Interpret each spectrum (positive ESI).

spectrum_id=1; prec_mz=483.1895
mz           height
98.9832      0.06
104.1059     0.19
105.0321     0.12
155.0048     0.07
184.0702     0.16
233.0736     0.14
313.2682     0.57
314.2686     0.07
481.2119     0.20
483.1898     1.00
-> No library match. No confident formula. Low-mass fragments fit 104.1059 C5H14NO+. Commonly read as 104.1059 (choline), though other structures fit. Elutes at 6.7 min.

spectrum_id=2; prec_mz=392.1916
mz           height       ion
133.0653     0.50         C9H9O+
145.0652     0.08         C10H9O+
157.0659     0.50         C11H9O+
159.0815     0.98         C11H11O+
160.0847     0.09
197.0967     0.11         C14H13O+
253.1593     1.00         C18H21O+
254.1640     0.12
260.1523     0.63
271.1696     0.26         C18H23O2+
-> Composition C21H30NO4S+; not identified further. Likely class: Steroids and steroid derivatives. A better scan would help confirm this. Elutes at 3.4 min.

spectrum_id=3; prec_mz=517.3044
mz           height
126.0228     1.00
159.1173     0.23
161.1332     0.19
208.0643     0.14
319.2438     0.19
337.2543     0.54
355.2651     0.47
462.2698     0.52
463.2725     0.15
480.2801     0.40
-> Tentatively taurohyocholic acid, CC(CCC(=O)NCCS(=O)(=O)O)C1CCC2C3C(O)C(O)C4CC(O)CCC4(C)C3CCC12C (C26H45NO7S, [M+H]+). Likely class: Steroids and steroid derivatives. The selected precursor is its M+1 isotope peak. Elutes at 4.2 min.

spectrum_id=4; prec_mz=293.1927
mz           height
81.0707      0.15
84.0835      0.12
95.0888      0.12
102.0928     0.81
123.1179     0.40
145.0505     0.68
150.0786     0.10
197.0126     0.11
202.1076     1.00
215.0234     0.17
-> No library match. No confident formula. Low-mass fragments fit 123.1179 C9H15+, 81.0707 C6H9+. Elutes at 2.7 min.

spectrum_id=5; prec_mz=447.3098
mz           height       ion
131.0869     0.27         C10H11+
133.0664     0.25         C9H9O+
133.1026     0.25         C10H13+
149.0605     1.00         C9H9O2+
159.1173     0.26         C12H15+
163.0760     0.34         C10H11O2+
337.2494     0.21
411.2877     0.45         C27H39O3+ (2 H2O lost)
429.3009     0.33         C27H41O4+ (H2O lost)
447.3096     0.30         precursor
-> Ion formula probably C27H43O5+. Elutes at 5.0 min.

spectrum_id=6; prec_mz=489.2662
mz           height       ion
227.1273     0.05
245.1349     0.02
261.1317     0.05
319.1357     0.31
320.1392     0.06
395.2956     0.02
431.2582     0.05         C20H40NaO8+ (C2H2O2 lost)
432.2664     0.02
471.2531     0.02         C22H40NaO9+ (H2O lost)
489.2661     1.00         precursor
-> C22H42NaO10+; most likely C22H42O10 as [M+Na]+. No structure assigned. Elutes at 5.1 min.

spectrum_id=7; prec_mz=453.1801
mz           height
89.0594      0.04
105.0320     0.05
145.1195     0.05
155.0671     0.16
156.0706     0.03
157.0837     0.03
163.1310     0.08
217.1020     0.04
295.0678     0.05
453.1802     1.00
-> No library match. No confident formula. Low-mass fragments fit 89.0594 C4H9O2+. Commonly read as 89.0594 (polyethylene glycol unit), though other structures fit. Elutes at 6.7 min.

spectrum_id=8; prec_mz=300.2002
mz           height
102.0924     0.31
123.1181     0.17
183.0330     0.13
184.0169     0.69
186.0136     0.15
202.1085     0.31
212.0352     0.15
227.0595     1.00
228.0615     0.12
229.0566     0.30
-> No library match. No confident formula. Low-mass fragments fit 123.1181 C9H15+. Elutes at 3.0 min.

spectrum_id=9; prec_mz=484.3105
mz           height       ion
99.0446      0.06         C5H7O2+
103.0402     0.16         C4H7O3+
133.0866     0.07         C6H13O3+
133.1004     0.08         C10H13+
197.1529     1.00         C12H21O2+
198.1551     0.16
227.1300     0.08         C12H19O4+
319.1370     0.22
411.2861     0.08
429.3021     0.12
-> Ion formula probably C22H46NO10+. Elutes at 5.1 min.

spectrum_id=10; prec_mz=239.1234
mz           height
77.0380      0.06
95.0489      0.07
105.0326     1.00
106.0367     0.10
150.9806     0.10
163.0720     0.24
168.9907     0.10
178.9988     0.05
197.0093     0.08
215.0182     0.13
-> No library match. Tentative formulas, best first: C8H19N2O6+ 0.10. Elutes at 6.6 min.

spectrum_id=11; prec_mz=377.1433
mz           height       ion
105.0348     0.17         C7H5O+
119.0883     0.04
149.0608     0.56         C9H9O2+
261.1408     0.06
319.1367     0.58
320.1321     0.08
321.1492     0.05
377.1445     1.00         precursor
-> Ion formula probably C17H21N4O6+. A better scan would help confirm this. Elutes at 2.7 min.

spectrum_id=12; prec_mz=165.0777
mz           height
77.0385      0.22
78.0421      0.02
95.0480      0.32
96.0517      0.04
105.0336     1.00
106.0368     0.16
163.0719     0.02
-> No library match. Tentative formulas, best first: C7H9N4O+ 0.74. If right, neutral C7H8N4O, [M+H]+. Elutes at 6.7 min.

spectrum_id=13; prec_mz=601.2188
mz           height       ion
89.0634      0.02
133.0893     0.03
233.0835     0.17         C13H13O4+
234.0857     0.02
365.1441     0.02
381.1036     0.20
382.1050     0.04
479.1788     0.11
480.1846     0.03
601.2190     1.00         precursor
-> Ion formula probably C25H38NaO15+. This spectrum alone may not be enough to confirm it. Elutes at 7.2 min.

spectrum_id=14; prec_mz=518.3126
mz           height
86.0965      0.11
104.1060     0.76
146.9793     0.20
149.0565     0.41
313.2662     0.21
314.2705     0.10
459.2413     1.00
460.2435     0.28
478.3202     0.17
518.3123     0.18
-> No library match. No confident formula. Mass differences fit C3H9N to 459.2413. Low-mass fragments fit 104.1060 C5H14NO+, 86.0965 C5H12N+. Commonly read as 104.1060 (choline), though other structures fit. Elutes at 6.5 min.

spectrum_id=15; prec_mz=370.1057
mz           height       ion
77.0381      0.03
95.0483      0.03
105.0320     1.00         C7H5O+
106.0349     0.11
163.0719     0.41
164.0747     0.05
209.0211     0.04
212.9802     0.03
253.0087     0.06
368.1367     0.02
-> Ion formula probably C18H21KNO5+. Another ion of the same compound would help confirm this. Elutes at 6.8 min.

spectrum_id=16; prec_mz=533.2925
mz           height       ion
199.1572     0.01
261.1065     0.04
305.1571     0.03
345.1520     0.01         C14H26NaO8+
363.1625     0.18
364.1674     0.03
475.2876     0.05
476.2861     0.01
515.2814     0.02         C24H44NaO10+ (H2O lost)
533.2924     1.00         precursor
-> C24H46NaO11+; most likely C24H46O11 as [M+Na]+. No structure assigned. Elutes at 5.1 min.

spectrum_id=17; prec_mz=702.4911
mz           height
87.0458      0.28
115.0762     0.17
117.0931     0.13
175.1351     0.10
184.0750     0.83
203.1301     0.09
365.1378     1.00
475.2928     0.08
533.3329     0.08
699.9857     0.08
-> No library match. No confident formula. Low-mass fragments fit 117.0931 C6H13O2+, 87.0458 C4H7O2+. Elutes at 9.4 min.

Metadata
Sample origin: Homo sapiens
Acquired on: maXis
Preparation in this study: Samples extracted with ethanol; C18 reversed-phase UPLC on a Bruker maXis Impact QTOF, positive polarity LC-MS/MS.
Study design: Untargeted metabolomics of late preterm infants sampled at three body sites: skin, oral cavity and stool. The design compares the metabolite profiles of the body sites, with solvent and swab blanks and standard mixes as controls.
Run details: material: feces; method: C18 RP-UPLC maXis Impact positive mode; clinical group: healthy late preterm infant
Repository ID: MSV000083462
